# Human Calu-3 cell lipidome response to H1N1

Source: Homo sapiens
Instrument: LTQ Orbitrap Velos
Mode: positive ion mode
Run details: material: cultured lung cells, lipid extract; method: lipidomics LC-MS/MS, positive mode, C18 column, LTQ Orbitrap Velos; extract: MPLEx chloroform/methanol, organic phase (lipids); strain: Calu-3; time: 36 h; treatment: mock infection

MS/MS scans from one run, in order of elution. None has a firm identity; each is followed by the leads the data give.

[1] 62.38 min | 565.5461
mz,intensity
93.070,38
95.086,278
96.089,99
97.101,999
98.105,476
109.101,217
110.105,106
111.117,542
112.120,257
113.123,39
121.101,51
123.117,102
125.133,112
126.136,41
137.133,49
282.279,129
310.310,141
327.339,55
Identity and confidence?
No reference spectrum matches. No confident formula. Fragments with one fitting formula: 125.133 C9H17+, 123.117 C9H15+, 121.101 C9H13+, 111.117 C8H15+, 109.101 C8H13+, 97.101 C7H13+, 95.086 C7H11+.

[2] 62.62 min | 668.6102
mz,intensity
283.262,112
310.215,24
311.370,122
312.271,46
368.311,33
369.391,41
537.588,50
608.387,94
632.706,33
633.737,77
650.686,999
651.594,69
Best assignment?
Best ion formula, uncertain: C41H80NO5+. What was isolated is the M+2 isotope of that ion.

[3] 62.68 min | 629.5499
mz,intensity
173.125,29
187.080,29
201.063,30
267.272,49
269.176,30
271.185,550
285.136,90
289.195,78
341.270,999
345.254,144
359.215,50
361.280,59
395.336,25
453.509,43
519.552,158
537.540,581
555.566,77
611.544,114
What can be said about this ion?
Best ion formula, uncertain: C41H73O4+.
Peaks: 537.540 = C39H69+ (loss of C2H4O4); 341.270 = C20H37O4+; 289.195 = C22H25+

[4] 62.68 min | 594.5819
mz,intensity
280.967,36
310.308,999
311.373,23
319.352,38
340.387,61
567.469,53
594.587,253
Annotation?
Best ion formula, uncertain: C38H76NO3+.

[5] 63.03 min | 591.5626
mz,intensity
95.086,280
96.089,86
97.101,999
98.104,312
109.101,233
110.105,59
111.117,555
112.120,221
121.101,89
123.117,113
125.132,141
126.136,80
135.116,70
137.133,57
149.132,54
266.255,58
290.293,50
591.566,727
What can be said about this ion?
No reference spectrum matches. No confident formula. Fragments with one fitting formula: 149.132 C11H17+, 137.133 C10H17+, 135.116 C10H15+, 125.132 C9H17+, 123.117 C9H15+, 121.101 C9H13+, 111.117 C8H15+, 109.101 C8H13+, 97.101 C7H13+, 95.086 C7H11+.

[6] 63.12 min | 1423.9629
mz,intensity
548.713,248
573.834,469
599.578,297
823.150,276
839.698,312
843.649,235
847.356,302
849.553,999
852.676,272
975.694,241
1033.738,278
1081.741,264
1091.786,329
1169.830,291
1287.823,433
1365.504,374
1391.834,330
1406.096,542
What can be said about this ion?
Best ion formula, uncertain: C79H141O17P2+. Another ion of the same compound would help confirm this.

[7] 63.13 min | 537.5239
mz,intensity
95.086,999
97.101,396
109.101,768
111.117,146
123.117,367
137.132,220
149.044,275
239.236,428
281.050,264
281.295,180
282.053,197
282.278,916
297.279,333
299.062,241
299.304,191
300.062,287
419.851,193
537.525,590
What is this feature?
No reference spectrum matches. No confident formula. Fragments with one fitting formula: 137.132 C10H17+, 123.117 C9H15+, 111.117 C8H15+, 109.101 C8H13+, 97.101 C7H13+, 95.086 C7H11+.

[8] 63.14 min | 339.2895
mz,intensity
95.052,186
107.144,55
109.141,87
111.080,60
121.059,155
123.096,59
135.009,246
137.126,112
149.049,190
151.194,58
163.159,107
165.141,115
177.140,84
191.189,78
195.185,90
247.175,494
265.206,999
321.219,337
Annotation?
Ion formula C21H39O3+; adduct and structure open. This scan alone may not settle the call.

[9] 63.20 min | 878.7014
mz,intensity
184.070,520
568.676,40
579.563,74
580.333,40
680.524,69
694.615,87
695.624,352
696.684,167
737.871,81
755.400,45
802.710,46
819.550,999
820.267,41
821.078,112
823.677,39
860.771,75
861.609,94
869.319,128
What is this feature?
Best ion formula, uncertain: C52H97NO7P+.

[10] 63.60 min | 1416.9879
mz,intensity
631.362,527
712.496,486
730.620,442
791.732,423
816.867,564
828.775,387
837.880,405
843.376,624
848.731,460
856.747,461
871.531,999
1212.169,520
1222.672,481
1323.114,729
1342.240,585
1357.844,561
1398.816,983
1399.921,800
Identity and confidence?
Best ion formula, uncertain: C77H144NO17P2+. This scan alone may not settle the call. Some main peaks are unassigned, so the spectrum may be mixed.

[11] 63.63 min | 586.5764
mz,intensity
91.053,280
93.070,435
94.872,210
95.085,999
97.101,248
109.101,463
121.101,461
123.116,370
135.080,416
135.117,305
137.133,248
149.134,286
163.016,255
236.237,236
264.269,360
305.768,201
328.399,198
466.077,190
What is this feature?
Best ion formula, uncertain: C36H76NO4+.
Peaks: 264.269 = C18H34N+; 236.237 = C16H30N+; 137.133 = C10H17+; 135.117 = C10H15+; 135.080 = C9H11O+; 123.116 = C9H15+; 121.101 = C9H13+; 109.101 = C8H13+; 97.101 = C7H13+; 95.085 = C7H11+; 93.070 = C7H9+

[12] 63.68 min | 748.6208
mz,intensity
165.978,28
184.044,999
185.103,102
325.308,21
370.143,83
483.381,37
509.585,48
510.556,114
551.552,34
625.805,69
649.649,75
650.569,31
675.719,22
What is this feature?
Best ion formula, uncertain: C42H87NO7P+.

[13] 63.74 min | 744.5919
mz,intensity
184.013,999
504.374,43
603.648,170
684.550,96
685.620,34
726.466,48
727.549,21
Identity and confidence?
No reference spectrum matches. Formula candidates: C42H83NO7P+ 0.29.

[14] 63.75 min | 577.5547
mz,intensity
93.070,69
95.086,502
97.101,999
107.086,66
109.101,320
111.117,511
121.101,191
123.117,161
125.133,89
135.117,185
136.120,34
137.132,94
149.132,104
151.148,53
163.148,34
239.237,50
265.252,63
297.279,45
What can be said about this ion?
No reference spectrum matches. Formula candidates: C38H73O3+ 0.85. If C38H73O3+: assigned ions: 297.279 C19H37O2+, 265.252 C18H33O+, 239.237 C16H31O+, 151.148 C11H19+, 149.132 C11H17+, 137.132 C10H17+, 135.117 C10H15+, 125.133 C9H17+, 123.117 C9H15+, 121.101 C9H13+, 111.117 C8H15+, 109.101 C8H13+, 107.086 C8H11+, 97.101 C7H13+, 95.086 C7H11+, 93.070 C7H9+.

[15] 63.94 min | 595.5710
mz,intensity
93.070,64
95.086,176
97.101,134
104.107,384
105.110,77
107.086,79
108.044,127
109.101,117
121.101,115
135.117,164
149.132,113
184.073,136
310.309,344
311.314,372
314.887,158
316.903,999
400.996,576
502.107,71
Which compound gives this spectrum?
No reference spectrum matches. No confident formula. Fragments with one fitting formula: 135.117 C10H15+, 121.101 C9H13+, 109.101 C8H13+, 107.086 C8H11+, 104.107 C5H14NO+, 97.101 C7H13+, 95.086 C7H11+, 93.070 C7H9+. Commonly read as 104.107 (choline), though other structures fit.
